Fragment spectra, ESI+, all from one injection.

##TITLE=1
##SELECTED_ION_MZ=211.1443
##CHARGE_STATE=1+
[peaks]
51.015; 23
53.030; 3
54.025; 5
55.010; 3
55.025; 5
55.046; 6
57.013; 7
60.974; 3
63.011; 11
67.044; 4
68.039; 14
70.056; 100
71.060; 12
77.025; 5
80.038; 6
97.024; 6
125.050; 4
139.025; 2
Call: Ion formula probably C11H19N2O2+. A better scan would help confirm this. Much of the strong signal is not assigned to this ion. It comes off at 70 s.

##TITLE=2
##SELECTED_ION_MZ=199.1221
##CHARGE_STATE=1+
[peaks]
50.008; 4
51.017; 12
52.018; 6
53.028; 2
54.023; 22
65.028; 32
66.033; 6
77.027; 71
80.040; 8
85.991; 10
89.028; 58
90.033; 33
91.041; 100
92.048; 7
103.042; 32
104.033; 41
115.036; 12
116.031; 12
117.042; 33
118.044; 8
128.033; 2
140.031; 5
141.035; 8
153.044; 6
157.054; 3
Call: C13H15N2+; most likely C13H14N2 as [M+H]+. No structure assigned. A better scan would help confirm this. Estimated probability 0.77. It comes off at 71 s.

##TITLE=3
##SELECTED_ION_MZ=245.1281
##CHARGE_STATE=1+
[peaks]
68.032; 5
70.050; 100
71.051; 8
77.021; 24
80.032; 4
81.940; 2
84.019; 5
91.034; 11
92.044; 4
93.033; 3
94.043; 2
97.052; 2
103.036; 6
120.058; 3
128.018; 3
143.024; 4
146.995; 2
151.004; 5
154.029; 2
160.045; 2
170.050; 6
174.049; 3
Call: Ion formula probably C14H17N2O2+. A better scan would help confirm this. Much of the strong signal is not assigned to this ion. It comes off at 72 s.

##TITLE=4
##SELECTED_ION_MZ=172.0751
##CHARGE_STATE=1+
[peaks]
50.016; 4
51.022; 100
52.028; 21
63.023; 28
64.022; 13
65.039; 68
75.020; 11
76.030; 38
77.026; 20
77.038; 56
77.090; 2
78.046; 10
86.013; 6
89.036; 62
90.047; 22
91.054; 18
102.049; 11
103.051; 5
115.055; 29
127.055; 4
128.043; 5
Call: Ion formula probably C11H10NO+. Estimated probability 0.53. It comes off at 74 s.

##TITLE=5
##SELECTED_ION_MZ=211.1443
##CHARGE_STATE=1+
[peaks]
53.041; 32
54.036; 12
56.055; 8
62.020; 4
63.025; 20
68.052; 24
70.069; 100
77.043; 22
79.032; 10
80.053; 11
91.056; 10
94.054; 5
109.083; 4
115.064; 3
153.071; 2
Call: Ion formula probably C11H19N2O2+. Much of the strong signal is not assigned to this ion. It comes off at 74 s.

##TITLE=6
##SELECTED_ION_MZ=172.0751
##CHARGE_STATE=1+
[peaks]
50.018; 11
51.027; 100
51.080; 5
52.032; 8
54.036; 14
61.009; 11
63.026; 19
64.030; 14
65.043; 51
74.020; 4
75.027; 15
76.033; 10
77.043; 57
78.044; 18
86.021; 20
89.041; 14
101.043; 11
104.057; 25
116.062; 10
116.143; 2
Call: Ion formula C11H10NO+; adduct and structure open. A better scan would help confirm this. Much of the strong signal is not assigned to this ion. It comes off at 74 s.

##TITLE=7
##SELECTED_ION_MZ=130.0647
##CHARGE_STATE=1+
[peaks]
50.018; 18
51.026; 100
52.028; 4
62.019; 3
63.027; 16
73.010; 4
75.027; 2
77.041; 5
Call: Ion formula C9H8N+; adduct and structure open. A better scan would help confirm this. Much of the strong signal is not assigned to this ion. It comes off at 74 s.

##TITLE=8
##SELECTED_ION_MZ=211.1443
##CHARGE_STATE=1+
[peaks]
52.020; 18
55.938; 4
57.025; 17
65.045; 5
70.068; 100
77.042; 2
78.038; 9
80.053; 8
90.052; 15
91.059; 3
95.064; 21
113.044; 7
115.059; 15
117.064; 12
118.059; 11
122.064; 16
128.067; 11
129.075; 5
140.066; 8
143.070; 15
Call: Ion formula C11H19N2O2+; adduct and structure open. A better scan would help confirm this. Much of the strong signal is not assigned to this ion. It comes off at 74 s.

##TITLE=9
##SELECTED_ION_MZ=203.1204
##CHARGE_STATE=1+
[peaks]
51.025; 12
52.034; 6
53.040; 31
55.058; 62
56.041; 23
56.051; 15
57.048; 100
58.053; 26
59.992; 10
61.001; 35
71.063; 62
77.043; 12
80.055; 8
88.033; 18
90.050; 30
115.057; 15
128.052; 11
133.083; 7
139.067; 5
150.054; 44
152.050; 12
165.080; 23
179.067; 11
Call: Fragments with one fitting formula: 56.051 C3H6N+, 53.040 C4H5+. Formula: undetermined. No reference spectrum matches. It comes off at 75 s.

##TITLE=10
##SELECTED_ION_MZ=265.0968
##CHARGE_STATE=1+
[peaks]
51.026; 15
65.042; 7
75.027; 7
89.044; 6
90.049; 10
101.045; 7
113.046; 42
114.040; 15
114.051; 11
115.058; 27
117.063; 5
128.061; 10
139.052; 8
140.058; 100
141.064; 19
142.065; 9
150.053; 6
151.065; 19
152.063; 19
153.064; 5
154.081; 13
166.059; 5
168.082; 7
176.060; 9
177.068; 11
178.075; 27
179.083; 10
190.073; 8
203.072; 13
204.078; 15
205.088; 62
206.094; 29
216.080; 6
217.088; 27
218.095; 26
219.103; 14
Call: C16H13N2O2+; most likely C16H12N2O2 as [M+H]+. No structure assigned. A better scan would help confirm this. Estimated probability 0.79. It comes off at 75 s.
Candidates for C16H12N2O2 [M+H]+, with the chance of each: Perlolyrine, OCc1ccc(-c2nccc3c2[nH]c2ccccc23)o1 17%; something else 83%

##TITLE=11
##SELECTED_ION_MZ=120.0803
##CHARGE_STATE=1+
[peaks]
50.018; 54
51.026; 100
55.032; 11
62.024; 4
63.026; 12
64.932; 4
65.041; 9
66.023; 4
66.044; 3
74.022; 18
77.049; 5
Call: Ion formula C8H10N+; adduct and structure open. A better scan would help confirm this. Much of the strong signal is not assigned to this ion. It comes off at 76 s.

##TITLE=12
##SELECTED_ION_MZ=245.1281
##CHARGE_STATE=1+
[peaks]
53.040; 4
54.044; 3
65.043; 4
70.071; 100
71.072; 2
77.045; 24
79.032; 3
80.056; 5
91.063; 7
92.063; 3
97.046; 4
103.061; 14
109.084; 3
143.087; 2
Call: C14H17N2O2+; most likely C14H16N2O2 as [M+H]+. No structure assigned. Much of the strong signal is not assigned to this ion. It comes off at 76 s.

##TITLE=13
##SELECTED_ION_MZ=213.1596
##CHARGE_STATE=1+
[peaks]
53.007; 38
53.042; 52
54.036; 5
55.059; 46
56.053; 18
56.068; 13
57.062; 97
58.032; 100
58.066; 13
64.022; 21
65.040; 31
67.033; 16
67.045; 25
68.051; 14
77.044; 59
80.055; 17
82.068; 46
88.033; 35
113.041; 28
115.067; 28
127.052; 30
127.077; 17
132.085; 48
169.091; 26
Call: Ion formula probably C11H21N2O2+. A better scan would help confirm this. Much of the strong signal is not assigned to this ion. It comes off at 76 s.

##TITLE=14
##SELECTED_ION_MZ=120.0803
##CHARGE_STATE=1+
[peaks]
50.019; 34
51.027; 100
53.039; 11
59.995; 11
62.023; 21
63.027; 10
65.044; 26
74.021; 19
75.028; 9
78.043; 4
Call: Ion formula C8H10N+; adduct and structure open. A better scan would help confirm this. Much of the strong signal is not assigned to this ion. It comes off at 76 s.

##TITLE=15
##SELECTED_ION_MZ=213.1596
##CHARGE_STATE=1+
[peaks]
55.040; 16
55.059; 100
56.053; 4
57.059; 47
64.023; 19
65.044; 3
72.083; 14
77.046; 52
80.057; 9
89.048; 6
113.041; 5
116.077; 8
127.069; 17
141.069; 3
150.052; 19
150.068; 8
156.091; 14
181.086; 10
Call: Ion formula probably C11H21N2O2+. A better scan would help confirm this. Much of the strong signal is not assigned to this ion. It comes off at 77 s.

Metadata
Organism or sample type: Antarctic bacteria
MS platform: Agilent QTOF
Study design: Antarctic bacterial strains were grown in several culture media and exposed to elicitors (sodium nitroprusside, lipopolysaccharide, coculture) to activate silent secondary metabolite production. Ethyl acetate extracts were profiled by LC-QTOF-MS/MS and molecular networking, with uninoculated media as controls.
Medium: M2
Study: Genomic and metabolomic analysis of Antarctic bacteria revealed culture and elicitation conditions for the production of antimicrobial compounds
